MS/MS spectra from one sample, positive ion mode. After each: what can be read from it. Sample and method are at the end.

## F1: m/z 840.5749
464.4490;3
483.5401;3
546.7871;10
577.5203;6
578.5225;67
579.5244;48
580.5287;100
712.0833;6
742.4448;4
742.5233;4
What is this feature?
Ion formula probably C46H83NO10P+. Elutes at 12.3 min.

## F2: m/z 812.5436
64.9360;6
64.9614;6
82.9360;6
116.0707;11 = C5H10NO2+
184.0730;47 = C5H15NO4P+
235.9928;100
236.0298;12
274.8136;7
529.3951;7
552.5071;34
577.5173;27
627.5305;7
712.8118;8
Identity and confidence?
A weak lead: PS 38:4, C44H78NO10P, [M+H]+. A better scan would help confirm this. Confidence 0.69. Elutes at 12.4 min.

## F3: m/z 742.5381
72.0814;5 = C4H10N+
170.0577;23 = C4H13NO4P+
528.7761;7
546.7888;11
573.4874;100 = C37H65O4+
What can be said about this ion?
Likely formula C41H76NO8P ([M+H]+, ion C41H77NO8P+). Class: Glycerophospholipids. Confidence 0.99. Elutes at 12.2 min.
Candidates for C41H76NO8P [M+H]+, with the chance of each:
CCCCCC=CCC=CCC=CCCCCC(=O)OCC(COP(=O)(O)OCCN(C)C)OC(=O)CCCCCCCCCCCCCCC 9%
CCCCCC=CCC=CCCCCCCCC(=O)OC(COC(=O)CCCCCCCC=CCCCCCC)COP(=O)(O)OCCN(C)C 6%
CCCCC=CCCCCCCCC(=O)OC(COC(=O)CCCCCCCCCC=CCC=CCCCCC)COP(=O)(O)OCCN(C)C 3%
not listed 82%

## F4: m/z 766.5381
109.1014;5 = C8H13+
124.0160;5 = C2H7NO3P+
125.0963;5 = C8H13O+
142.0264;9 = C2H9NO4P+
170.0576;3
173.1174;5 = C9H17O3+
189.1123;6 = C9H17O4+
192.0029;3
227.1280;4
239.2364;5 = C16H31O+
299.0771;4
311.2219;4
313.2732;5 = C19H37O3+
352.1523;4
354.2763;10 = C17H41NO4P+
367.2841;3
395.3156;7 = C24H43O4+
423.3464;6 = C26H47O4+
437.3616;5
438.3700;18 = C23H53NO4P+
467.3730;100 = C28H51O5+
483.3678;37
550.4909;8
583.4703;5 = C31H68O7P+
590.3813;19 = C30H57NO8P+
597.4872;14
625.5027;8
707.4609;5
766.5376;6 = C43H77NO8P+ (precursor)
What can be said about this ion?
Likely formula C43H76NO8P ([M+H]+, ion C43H77NO8P+). A better scan would help confirm this. Confidence 0.78. Elutes at 12.3 min.
Candidates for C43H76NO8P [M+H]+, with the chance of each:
CCC=CCC=CCC=CCC=CCC=CCCCC(=O)OCC(COP(=O)(O)OCCN(C)C)OC(=O)CCCCCCCCCCCCCCC 14%
CCC=CCC=CCC=CCC=CCC=CCCCC(=O)OC(COC(=O)CCCCCCCCCCCCCCC)COP(=O)(O)OCCN(C)C 13%
CCCCCC=CCC=CCC=CCCCCC(=O)OC(COC(=O)CCCCCCCC=CCC=CCCCCC)COP(=O)(O)OCCN(C)C 7%
CCCCC=CCCCCCCCC(=O)OC(COC(=O)CCCCCC=CCC=CCC=CCC=CCCCCC)COP(=O)(O)OCCN(C)C 3%
not listed 63%

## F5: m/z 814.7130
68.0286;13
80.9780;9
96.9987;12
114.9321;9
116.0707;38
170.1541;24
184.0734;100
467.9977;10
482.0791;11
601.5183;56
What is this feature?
Small ions: 170.1541 C10H20NO+, 116.0707 C5H10NO2+. Formula: undetermined. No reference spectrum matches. Elutes at 12.4 min.

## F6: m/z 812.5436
116.0708;15 = C5H10NO2+
184.0733;9 = C5H15NO4P+
235.9929;100
236.0292;11
552.5068;14
577.5187;33 = C37H69O4+
599.5001;9
697.4765;4
Annotation?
A weak lead: PS 38:4, C44H78NO10P, [M+H]+. A better scan would help confirm this. Confidence 0.69. Elutes at 12.3 min.

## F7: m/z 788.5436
116.0708;73 = C5H10NO2+
184.0734;10 = C5H15NO4P+
575.5030;100 = C37H67O4+
713.1562;6
Annotation?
Likely formula C42H78NO10P ([M+H]+, ion C42H79NO10P+). Confidence 0.89. Elutes at 12.5 min.
Candidates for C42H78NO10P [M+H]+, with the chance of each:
CCCCCC=CCC=CCCCCCCCC(=O)OC(COC(=O)CCCCCCCCCCCCCCC)COP(=O)(O)OCCNC(C)C(=O)O 30%
not listed 70%

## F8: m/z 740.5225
72.0813;4 = C4H10N+
134.8297;3
146.9820;4
155.0107;5 = C3H8O5P+
423.2909;5
490.7165;3
551.5036;100 = C35H67O4+
557.4537;7
599.5034;44 = C39H67O4+
625.5093;27
681.4433;16
712.5062;8
731.8849;3
740.5205;20 = C41H75NO8P+ (precursor)
What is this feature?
Ion formula probably C41H75NO8P+. Class: Glycerophospholipids. Confidence 0.74. Elutes at 12.4 min.

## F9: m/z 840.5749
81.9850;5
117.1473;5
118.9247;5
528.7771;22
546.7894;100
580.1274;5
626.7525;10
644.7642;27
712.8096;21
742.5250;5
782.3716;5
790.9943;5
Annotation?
Ion formula probably C46H83NO10P+. A better scan would help confirm this. Some main peaks are unassigned, so the spectrum may be mixed. Elutes at 12.2 min.

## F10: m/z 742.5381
72.0814;5 = C4H10N+
170.0577;23 = C4H13NO4P+
211.9151;15
211.9393;4
211.9487;6
211.9579;4
528.7764;6
546.7888;11
573.4875;100 = C37H65O4+
Identity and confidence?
Likely formula C41H76NO8P ([M+H]+, ion C41H77NO8P+). Class: Glycerophospholipids. Confidence 0.98. Elutes at 12.2 min.
Candidates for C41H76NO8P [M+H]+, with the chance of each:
CCCCCC=CCC=CCCCCCCCC(=O)OCC(COP(=O)(O)OCCN(C)C)OC(=O)CCCCCCCC=CCCCCCC 7%
CCCCCC=CCC=CCCCCCCCC(=O)OC(COC(=O)CCCCCCCC=CCCCCCC)COP(=O)(O)OCCN(C)C 7%
not listed 86%

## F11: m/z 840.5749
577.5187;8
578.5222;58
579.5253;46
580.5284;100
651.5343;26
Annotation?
Ion formula probably C46H83NO10P+. Elutes at 12.3 min.

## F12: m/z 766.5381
72.0814;3
109.1017;5 = C8H13+
142.0264;7 = C2H9NO4P+
146.9818;6
170.0574;19 = C4H13NO4P+
176.1834;3
189.1121;5 = C9H17O4+
192.0033;13
282.2797;3
299.0754;4
313.2741;13 = C19H37O3+
339.2524;3
354.2757;6
367.2816;3
423.3463;5 = C26H47O4+
428.4688;3
437.3632;6 = C27H49O4+
438.3711;23 = C23H53NO4P+
467.3730;100 = C28H51O5+
483.3682;37
550.4912;6
556.5932;3
561.4919;4
583.4690;22 = C31H68O7P+
590.3819;18 = C30H57NO8P+
597.4868;68
625.5063;6
707.4607;15
713.0508;11
737.1865;4
766.5336;27 = C43H77NO8P+ (precursor)
What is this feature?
Tentatively CCC=CCC=CCC=CCC=CCC=CCCCC(=O)OCC(COP(=O)(O)OCCN(C)C)OC(=O)CCCCCCCCCCCCCCC or a related isomer (C43H76NO8P, [M+H]+). Class: Glycerophospholipids. A better scan would help confirm this. Confidence 0.52. Elutes at 12.3 min.
Candidates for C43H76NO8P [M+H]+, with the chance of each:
CCC=CCC=CCC=CCC=CCC=CCCCC(=O)OCC(COP(=O)(O)OCCN(C)C)OC(=O)CCCCCCCCCCCCCCC 17%
CCC=CCC=CCC=CCC=CCC=CCCCC(=O)OC(COC(=O)CCCCCCCCCCCCCCC)COP(=O)(O)OCCN(C)C 16%
CCCCCC=CCC=CCC=CCCCCC(=O)OC(COC(=O)CCCCCCCC=CCC=CCCCCC)COP(=O)(O)OCCN(C)C 9%
CCCCC=CCCCCCCCC(=O)OC(COC(=O)CCCCCC=CCC=CCC=CCC=CCCCCC)COP(=O)(O)OCCN(C)C 4%
CCCCC=CCCCCCCCC(=O)OCC(COP(=O)(O)OCCN(C)C)OC(=O)CCCCCC=CCC=CCC=CCC=CCCCCC 3%
not listed 51%

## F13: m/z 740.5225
551.5033;100 = C35H67O4+
557.4529;4
599.5035;83 = C39H67O4+
625.5084;5
681.4443;12
712.7886;9
740.5146;10 = C41H75NO8P+ (precursor)
What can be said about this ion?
Ion formula probably C41H75NO8P+. Confidence 0.74. Elutes at 12.5 min.

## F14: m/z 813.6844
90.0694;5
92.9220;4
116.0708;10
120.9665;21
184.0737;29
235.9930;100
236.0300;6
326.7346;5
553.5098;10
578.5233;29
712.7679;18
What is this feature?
Ion formula probably C47H94N2O6P+. Some main peaks are unassigned, so the spectrum may be mixed. Elutes at 12.2 min.

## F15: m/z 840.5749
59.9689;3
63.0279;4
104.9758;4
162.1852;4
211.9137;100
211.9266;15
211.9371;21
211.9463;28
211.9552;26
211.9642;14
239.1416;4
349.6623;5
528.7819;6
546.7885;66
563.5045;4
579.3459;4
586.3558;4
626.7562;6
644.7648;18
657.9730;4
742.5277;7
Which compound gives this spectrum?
Ion formula probably C46H83NO10P+. A better scan would help confirm this. Some main peaks are unassigned, so the spectrum may be mixed. Elutes at 12.2 min.

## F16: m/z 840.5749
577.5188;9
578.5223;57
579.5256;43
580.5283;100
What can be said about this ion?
Ion formula probably C46H83NO10P+. Elutes at 12.3 min.

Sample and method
Organism or sample type: Saccharomyces cerevisiae
Mass spectrometer: Q Exactive
Material: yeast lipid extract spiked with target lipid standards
Method: LC-MS PRM, Q Exactive HF, C18 reverse phase
Study: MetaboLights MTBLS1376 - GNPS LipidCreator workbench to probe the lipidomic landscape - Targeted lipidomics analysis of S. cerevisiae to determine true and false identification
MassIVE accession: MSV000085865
